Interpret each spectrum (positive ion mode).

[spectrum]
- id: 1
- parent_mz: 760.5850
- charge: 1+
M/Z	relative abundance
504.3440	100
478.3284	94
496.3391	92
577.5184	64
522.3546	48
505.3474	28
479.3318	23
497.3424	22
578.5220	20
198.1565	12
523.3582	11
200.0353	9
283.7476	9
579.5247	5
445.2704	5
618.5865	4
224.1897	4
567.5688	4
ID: Tentative composition C42H83NO8P+. (p = 0.73). tR 8.7 min. Energy setting: 35.
Peak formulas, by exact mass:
  445.2704: C23H42O6P+
  478.3284: C24H49NO6P+
  496.3391: C24H51NO7P+
  504.3440: C26H51NO6P+
  522.3546: C26H53NO7P+
  577.5184: C37H69O4+

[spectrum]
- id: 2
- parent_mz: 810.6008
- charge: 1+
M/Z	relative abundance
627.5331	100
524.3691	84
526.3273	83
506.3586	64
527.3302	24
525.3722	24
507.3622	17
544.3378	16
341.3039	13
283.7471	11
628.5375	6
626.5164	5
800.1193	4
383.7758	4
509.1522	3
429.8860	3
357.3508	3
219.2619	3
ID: Probably PC 38:4, C46H84NO8P, as [M+H]+. (p = 0.85). tR 8.8 min. Energy setting: 35.
Peak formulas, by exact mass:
  341.3039: C21H41O3+
  506.3586: C26H53NO6P+
  524.3691: C26H55NO7P+
  526.3273: C28H49NO6P+
  544.3378: C28H51NO7P+
  626.5164: C40H68NO4+
  627.5331: C41H71O4+

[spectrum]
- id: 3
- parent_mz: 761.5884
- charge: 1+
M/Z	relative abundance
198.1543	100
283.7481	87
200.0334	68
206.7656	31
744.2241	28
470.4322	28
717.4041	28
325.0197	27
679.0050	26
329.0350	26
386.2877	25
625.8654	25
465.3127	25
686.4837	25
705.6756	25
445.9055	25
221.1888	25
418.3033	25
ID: Tentative composition C42H83NO8P+. The selected precursor is its M+1 isotope peak. tR 8.8 min. Energy setting: 35.

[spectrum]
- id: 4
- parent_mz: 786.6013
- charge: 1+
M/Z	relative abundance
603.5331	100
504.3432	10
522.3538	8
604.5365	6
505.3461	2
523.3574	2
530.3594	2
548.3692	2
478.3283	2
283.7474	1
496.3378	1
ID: Tentatively the lipid PA 41:3 (C44H81O8P, [M+NH4]+). (p = 0.57). tR 8.9 min. Energy setting: 35.
Peak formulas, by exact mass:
  504.3432: C26H51NO6P+
  522.3538: C26H53NO7P+
  603.5331: C39H71O4+

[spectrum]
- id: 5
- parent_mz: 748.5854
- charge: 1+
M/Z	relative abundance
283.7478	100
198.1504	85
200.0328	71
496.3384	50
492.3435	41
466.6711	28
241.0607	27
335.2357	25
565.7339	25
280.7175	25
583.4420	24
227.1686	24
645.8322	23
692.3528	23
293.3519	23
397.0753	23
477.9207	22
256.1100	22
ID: The ion is C41H83NO8P+. This scan alone may not settle the call. tR 9.3 min. Energy setting: 35.

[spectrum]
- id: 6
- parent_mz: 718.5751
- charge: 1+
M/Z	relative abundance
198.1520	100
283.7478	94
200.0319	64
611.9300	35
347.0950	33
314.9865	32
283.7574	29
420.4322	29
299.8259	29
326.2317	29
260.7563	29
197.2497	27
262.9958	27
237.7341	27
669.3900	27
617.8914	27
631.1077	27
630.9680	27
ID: The ion is C40H81NO7P+. This scan alone may not settle the call. Much of the strong signal is not assigned to this ion. tR 9.7 min. Energy setting: 35.

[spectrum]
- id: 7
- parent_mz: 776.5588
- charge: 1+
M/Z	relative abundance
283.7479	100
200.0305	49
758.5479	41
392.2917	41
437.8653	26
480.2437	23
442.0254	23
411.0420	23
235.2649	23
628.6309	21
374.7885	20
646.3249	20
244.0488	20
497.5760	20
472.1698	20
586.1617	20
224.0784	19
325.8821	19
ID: Tentative composition C45H79NO7P+. Much of the strong signal is not assigned to this ion. tR 9.8 min. Energy setting: 35.

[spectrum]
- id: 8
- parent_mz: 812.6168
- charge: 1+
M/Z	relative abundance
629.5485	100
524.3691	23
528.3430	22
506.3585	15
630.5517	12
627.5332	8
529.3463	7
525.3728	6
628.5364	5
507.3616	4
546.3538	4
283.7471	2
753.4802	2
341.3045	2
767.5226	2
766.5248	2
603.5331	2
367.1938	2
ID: [M+H]+ of PC 38:3, C46H86NO8P. This scan alone may not settle the call. (p = 0.91). tR 9.9 min. Energy setting: 35.
Peak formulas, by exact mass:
  506.3585: C26H53NO6P+
  524.3691: C26H55NO7P+
  528.3430: C28H51NO6P+
  627.5332: C41H71O4+
  629.5485: C41H73O4+

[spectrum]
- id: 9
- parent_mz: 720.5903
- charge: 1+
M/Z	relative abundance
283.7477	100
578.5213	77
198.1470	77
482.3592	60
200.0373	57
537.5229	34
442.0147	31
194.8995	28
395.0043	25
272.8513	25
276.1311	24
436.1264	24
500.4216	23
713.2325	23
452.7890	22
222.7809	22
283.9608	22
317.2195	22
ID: Tentative composition C40H83NO7P+. Much of the strong signal is not assigned to this ion. tR 10.4 min. Energy setting: 35.

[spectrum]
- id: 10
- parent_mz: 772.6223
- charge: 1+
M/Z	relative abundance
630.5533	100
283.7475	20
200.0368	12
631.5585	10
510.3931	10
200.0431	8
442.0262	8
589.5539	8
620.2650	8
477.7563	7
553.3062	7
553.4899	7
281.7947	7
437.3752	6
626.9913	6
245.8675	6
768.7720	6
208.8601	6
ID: The ion is C44H87NO7P+. This scan alone may not settle the call. tR 11.1 min. Energy setting: 35.

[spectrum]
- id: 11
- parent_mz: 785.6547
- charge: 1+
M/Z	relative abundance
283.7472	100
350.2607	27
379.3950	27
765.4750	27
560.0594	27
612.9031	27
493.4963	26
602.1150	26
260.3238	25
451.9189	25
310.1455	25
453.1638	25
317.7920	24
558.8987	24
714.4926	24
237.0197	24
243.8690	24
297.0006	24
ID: The ion is C45H90N2O6P+. This scan alone may not settle the call. Much of the strong signal is not assigned to this ion. tR 11.2 min. Energy setting: 35.

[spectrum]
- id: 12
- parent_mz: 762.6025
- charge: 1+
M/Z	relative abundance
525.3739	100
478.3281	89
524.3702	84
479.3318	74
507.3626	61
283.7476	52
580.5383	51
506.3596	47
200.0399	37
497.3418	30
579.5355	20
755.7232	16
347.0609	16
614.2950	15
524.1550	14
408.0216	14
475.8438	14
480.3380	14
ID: The ion is C42H85NO8P+. This scan alone may not settle the call. tR 11.3 min. Energy setting: 35.

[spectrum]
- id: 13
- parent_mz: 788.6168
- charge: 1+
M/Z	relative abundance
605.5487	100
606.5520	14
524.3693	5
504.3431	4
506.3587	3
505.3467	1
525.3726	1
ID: The ion is C44H87NO8P+. Class: Glycerophospholipids. This scan alone may not settle the call. (p = 0.97). tR 11.4 min. Energy setting: 35.
Peak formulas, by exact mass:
  504.3431: C26H51NO6P+
  524.3693: C26H55NO7P+
  605.5487: C39H73O4+

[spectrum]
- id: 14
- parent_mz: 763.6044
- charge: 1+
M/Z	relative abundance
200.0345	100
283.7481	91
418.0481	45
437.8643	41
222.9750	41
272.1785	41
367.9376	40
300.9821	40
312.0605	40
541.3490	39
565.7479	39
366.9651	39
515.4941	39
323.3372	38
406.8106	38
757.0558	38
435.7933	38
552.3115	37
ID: The ion is C42H85NO8P+. The selected precursor is its M+1 isotope peak. tR 11.4 min. Energy setting: 35.

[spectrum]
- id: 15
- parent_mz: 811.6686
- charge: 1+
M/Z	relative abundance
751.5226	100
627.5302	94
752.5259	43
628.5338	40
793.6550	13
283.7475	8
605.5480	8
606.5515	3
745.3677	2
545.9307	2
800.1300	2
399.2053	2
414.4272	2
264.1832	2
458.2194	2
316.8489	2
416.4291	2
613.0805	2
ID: Tentative composition C47H92N2O6P+. This scan alone may not settle the call. tR 11.4 min. Energy setting: 35.

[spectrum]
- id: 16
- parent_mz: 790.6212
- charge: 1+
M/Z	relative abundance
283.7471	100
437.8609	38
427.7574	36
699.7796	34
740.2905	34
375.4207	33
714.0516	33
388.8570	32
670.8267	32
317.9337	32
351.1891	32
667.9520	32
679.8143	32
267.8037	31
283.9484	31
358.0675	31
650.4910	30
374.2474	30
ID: Tentative composition C44H87NO8P+. The selected precursor is its M+2 isotope peak. tR 11.6 min. Energy setting: 35.

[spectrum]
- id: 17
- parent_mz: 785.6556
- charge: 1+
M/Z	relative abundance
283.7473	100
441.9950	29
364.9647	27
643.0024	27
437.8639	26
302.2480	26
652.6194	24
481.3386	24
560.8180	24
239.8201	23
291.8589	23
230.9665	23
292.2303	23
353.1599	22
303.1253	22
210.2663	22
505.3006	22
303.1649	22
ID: Tentative composition C45H90N2O6P+. This scan alone may not settle the call. Much of the strong signal is not assigned to this ion. tR 11.7 min. Energy setting: 35.

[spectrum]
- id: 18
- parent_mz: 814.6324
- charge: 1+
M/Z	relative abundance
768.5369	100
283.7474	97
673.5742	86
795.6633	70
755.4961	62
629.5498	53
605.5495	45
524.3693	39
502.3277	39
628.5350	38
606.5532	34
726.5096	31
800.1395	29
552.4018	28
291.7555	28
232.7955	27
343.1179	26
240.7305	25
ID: The ion is C46H89NO8P+. This scan alone may not settle the call. Much of the strong signal is not assigned to this ion. tR 12.3 min. Energy setting: 35.

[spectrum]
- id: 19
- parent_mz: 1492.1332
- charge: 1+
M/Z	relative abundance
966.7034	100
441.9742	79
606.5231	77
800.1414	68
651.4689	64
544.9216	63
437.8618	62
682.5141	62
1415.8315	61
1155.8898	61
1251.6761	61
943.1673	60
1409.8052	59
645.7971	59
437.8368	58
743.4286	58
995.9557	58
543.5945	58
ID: Tentative composition C82H161N2O16P2+. Another ion of the same compound would help confirm this. Much of the strong signal is not assigned to this ion. tR 12.4 min. Energy setting: 35.

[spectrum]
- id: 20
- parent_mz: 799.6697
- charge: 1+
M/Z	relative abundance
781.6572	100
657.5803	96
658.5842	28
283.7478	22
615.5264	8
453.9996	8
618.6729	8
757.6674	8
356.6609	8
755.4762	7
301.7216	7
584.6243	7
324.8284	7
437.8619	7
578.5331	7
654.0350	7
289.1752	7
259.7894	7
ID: The ion is C46H92N2O6P+. This scan alone may not settle the call. tR 13.0 min. Energy setting: 35.

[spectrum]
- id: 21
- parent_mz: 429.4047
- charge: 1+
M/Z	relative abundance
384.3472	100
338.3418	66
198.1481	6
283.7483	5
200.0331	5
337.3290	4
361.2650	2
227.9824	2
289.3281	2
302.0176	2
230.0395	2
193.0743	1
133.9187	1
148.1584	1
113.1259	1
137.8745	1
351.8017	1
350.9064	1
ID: Neutral losses: C2H7N to 384.3472, C3H9NO2 to 338.3418. Candidate ion formulas, none certain: C25H53N2O3+ (score 0.83, explains 52%). The first would be C25H52N2O3 as [M+H]+. If C25H53N2O3+: peaks explained: 384.3472 C23H46NO3+, 338.3418 C22H44NO+, 198.1481 C11H20NO2+. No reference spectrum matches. tR 13.0 min. Energy setting: 35.

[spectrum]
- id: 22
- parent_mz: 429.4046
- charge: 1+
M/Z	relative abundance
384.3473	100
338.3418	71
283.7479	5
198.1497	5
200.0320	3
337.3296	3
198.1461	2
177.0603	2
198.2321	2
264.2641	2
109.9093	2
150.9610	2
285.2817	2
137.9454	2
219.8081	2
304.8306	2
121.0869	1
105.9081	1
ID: Neutral losses: C2H7N to 384.3473, C3H9NO2 to 338.3418. Candidate ion formulas, none certain: C25H53N2O3+ (score 0.44, explains 42%). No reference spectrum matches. tR 13.6 min. Energy setting: 35.

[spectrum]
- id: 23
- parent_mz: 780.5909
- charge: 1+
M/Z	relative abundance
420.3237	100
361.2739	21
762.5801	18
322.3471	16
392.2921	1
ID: Tentative composition C45H83NO7P+. (p = 0.82). tR 13.9 min. Energy setting: 35.
Peak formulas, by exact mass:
  322.3471: C22H44N+
  361.2739: C23H37O3+
  420.3237: C22H47NO4P+
  762.5801: C45H81NO6P+

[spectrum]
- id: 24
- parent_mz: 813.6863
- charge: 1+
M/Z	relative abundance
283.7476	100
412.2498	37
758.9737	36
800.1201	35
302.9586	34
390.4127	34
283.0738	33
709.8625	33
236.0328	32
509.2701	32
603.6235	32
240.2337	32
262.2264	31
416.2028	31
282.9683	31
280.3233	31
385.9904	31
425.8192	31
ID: The ion is C47H94N2O6P+. This scan alone may not settle the call. Much of the strong signal is not assigned to this ion. tR 14.2 min. Energy setting: 35.

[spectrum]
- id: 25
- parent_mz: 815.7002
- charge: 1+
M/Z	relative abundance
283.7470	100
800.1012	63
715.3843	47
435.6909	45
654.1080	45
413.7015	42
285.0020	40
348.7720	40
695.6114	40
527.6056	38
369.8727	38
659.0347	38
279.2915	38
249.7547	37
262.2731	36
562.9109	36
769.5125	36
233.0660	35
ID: Tentative composition C47H96N2O6P+. Much of the strong signal is not assigned to this ion. tR 14.7 min. Energy setting: 35.

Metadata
Acquired on: Thermo LTQ XL
Study design: Lipidomic profiling of lung tissue from non-small cell lung cancer patients (adenocarcinoma and squamous cell carcinoma) to find discriminant lipids. Tumor tissue was compared with paired adjacent and distant normal tissue, with discovery and validation sets.
Method: reversed phase C18 UPLC, LTQ XL
Run type: pooled QC
Run details: material: Lung; chromatography: Reversed phase; ACQUITY UPLC BEH C18 (50 x 2.1mm,1.7um)
Title: Tissue Lipidomic Profiling for Detection of Non-Small Cell Lung Cancer
Accession: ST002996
